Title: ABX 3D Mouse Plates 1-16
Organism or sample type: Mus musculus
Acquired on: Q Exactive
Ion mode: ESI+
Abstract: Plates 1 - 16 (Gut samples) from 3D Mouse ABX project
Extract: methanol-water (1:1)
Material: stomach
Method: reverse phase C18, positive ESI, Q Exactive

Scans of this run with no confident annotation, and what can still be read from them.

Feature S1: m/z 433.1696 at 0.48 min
medium: 70.0655 [C4H8N+], 72.0811 [C4H10N+], 76.0219, 84.0813 [C5H10N+], 86.0966 [C5H12N+], 110.0715 [C5H8N3+], 127.0393 [C6H7O3+], 129.1024 [C6H13N2O+], 130.0500 [C5H8NO3+], 156.0768 [C6H10N3O2+], 162.0225, 179.0490 [C13H7O+], 187.1082 [C8H15N2O3+] | strong: 433.1698 [precursor]
Which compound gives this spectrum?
Ion formula probably C18H26N4NaO7+. Another ion of the same compound would help confirm this.

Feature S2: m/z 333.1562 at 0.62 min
medium: 70.0655 [C4H8N+], 84.0446 [C4H6NO+], 130.0500 [C5H8NO3+], 132.0808 [C9H10N+], 147.0765 [C5H11N2O3+], 185.1651, 299.1034, 316.1299 [C16H18N3O4+ loss of NH3] | strong: 84.0810 [C5H10N+], 86.0966 [C5H12N+], 129.1023 [C6H13N2O+], 130.0653 [C9H8N+], 159.0919 [C10H11N2+], 170.0602 [C11H8NO+]
Best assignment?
[M+H]+ of C16H20N4O4; a weak lead is tryptophylglutamine, NC(=O)CCC(NC(=O)C(N)Cc1c[nH]c2ccccc12)C(=O)O or something close to it. Class: Carboxylic acids and derivatives.
Structure candidates for C16H20N4O4 [M+H]+, most likely first: tryptophylglutamine, NC(=O)CCC(NC(=O)C(N)Cc1c[nH]c2ccccc12)C(=O)O: 52% | Tryptophyl-Gamma-glutamate, NC(CCC(=O)NC(=O)C(N)Cc1c[nH]c2ccccc12)C(=O)O: 3% | not listed: 45%

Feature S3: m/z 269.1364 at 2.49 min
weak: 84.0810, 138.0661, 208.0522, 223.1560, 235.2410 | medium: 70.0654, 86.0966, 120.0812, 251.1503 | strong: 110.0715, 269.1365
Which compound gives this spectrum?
Low-mass fragments fit 138.0661 C6H8N3O+, 120.0812 C8H10N+, 110.0715 C5H8N3+, 86.0966 C5H12N+, 84.0810 C5H10N+, 70.0654 C4H8N+. Tentative formulas, best first: C10H17N6O3+, score 0.10. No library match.

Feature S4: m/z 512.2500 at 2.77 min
weak: 74.0604 [C3H8NO+], 423.2365 [C22H32N4NaO3+ loss of C2H3NO3], 495.2223 [C24H32N4NaO6+ loss of NH3] | medium: 72.0812 [C4H10N+], 84.0446 [C4H6NO+], 84.0810 [C5H10N+], 102.0552 [C4H8NO2+], 110.0713 [C5H8N3+], 120.0810 [C8H10N+], 129.1026 [C6H13N2O+], 136.0762 [C8H10NO+], 512.2464 [precursor] | strong: 70.0656 [C4H8N+], 86.0967 [C5H12N+]
Annotation?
Ion formula probably C24H35N5NaO6+. Another ion of the same compound would help confirm this.

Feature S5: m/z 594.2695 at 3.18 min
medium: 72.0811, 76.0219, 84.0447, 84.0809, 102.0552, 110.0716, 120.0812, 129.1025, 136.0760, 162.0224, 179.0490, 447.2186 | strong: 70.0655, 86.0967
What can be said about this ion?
Low-mass fragments fit 136.0760 C8H10NO+, 129.1025 C6H13N2O+, 120.0812 C8H10N+, 110.0716 C5H8N3+, 102.0552 C4H8NO2+, 86.0967 C5H12N+, 84.0809 C5H10N+, 84.0447 C4H6NO+, 72.0811 C4H10N+, 70.0655 C4H8N+. No confident formula. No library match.

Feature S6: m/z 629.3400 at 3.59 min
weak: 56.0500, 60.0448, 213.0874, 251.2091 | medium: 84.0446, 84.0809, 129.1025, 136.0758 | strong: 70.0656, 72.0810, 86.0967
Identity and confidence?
Low-mass fragments fit 136.0758 C8H10NO+, 129.1025 C6H13N2O+, 86.0967 C5H12N+, 84.0809 C5H10N+, 84.0446 C4H6NO+, 72.0810 C4H10N+, 70.0656 C4H8N+, 60.0448 C2H6NO+. Tentative formulas, best first: C29H49N4O11+, score 0.14. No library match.

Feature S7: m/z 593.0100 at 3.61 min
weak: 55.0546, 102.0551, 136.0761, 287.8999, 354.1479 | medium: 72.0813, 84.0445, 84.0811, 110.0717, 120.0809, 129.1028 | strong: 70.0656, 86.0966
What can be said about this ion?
Low-mass fragments fit 136.0761 C8H10NO+, 129.1028 C6H13N2O+, 120.0809 C8H10N+, 102.0551 C4H8NO2+, 86.0966 C5H12N+, 84.0811 C5H10N+, 84.0445 C4H6NO+, 72.0813 C4H10N+, 70.0656 C4H8N+, 55.0546 C4H7+. No confident formula. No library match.

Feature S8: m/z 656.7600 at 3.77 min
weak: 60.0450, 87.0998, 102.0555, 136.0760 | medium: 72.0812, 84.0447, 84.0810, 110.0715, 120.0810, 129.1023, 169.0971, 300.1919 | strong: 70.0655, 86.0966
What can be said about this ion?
Low-mass fragments fit 136.0760 C8H10NO+, 129.1023 C6H13N2O+, 120.0810 C8H10N+, 110.0715 C5H8N3+, 102.0555 C4H8NO2+, 86.0966 C5H12N+, 84.0810 C5H10N+, 84.0447 C4H6NO+, 72.0812 C4H10N+, 70.0655 C4H8N+, 60.0450 C2H6NO+. No confident formula. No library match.

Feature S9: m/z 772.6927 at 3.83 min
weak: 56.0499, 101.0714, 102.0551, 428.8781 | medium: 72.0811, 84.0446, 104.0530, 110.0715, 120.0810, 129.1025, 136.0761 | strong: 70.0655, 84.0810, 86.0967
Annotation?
Low-mass fragments fit 136.0761 C8H10NO+, 129.1025 C6H13N2O+, 120.0810 C8H10N+, 110.0715 C5H8N3+, 102.0551 C4H8NO2+, 101.0714 C4H9N2O+, 86.0967 C5H12N+, 84.0810 C5H10N+, 84.0446 C4H6NO+, 72.0811 C4H10N+, 70.0655 C4H8N+, 56.0499 C3H6N+. No confident formula. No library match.

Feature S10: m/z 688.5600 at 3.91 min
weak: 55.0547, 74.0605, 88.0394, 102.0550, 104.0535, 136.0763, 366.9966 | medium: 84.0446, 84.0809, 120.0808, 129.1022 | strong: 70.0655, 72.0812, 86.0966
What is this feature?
Low-mass fragments fit 136.0763 C8H10NO+, 120.0808 C8H10N+, 102.0550 C4H8NO2+, 88.0394 C3H6NO2+, 86.0966 C5H12N+, 84.0809 C5H10N+, 84.0446 C4H6NO+, 72.0812 C4H10N+, 70.0655 C4H8N+, 55.0547 C4H7+. No confident formula. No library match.

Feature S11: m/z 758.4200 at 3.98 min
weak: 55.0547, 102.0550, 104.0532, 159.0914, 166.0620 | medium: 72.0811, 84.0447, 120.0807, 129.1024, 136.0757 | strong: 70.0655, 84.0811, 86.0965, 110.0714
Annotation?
Low-mass fragments fit 159.0914 C10H11N2+, 129.1024 C6H13N2O+, 120.0807 C8H10N+, 110.0714 C5H8N3+, 102.0550 C4H8NO2+, 86.0965 C5H12N+, 84.0811 C5H10N+, 84.0447 C4H6NO+, 72.0811 C4H10N+, 70.0655 C4H8N+, 55.0547 C4H7+. No confident formula. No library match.

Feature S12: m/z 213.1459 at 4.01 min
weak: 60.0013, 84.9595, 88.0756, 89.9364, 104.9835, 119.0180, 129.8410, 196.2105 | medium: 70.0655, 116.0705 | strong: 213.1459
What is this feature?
No confident formula. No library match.

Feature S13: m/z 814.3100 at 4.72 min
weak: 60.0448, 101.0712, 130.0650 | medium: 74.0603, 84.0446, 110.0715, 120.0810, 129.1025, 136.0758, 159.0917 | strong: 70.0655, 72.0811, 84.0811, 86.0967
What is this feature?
Low-mass fragments fit 159.0917 C10H11N2+, 136.0758 C8H10NO+, 130.0650 C9H8N+, 129.1025 C6H13N2O+, 120.0810 C8H10N+, 110.0715 C5H8N3+, 101.0712 C4H9N2O+, 86.0967 C5H12N+, 84.0811 C5H10N+, 84.0446 C4H6NO+, 74.0603 C3H8NO+, 72.0811 C4H10N+, 70.0655 C4H8N+, 60.0448 C2H6NO+. No confident formula. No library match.
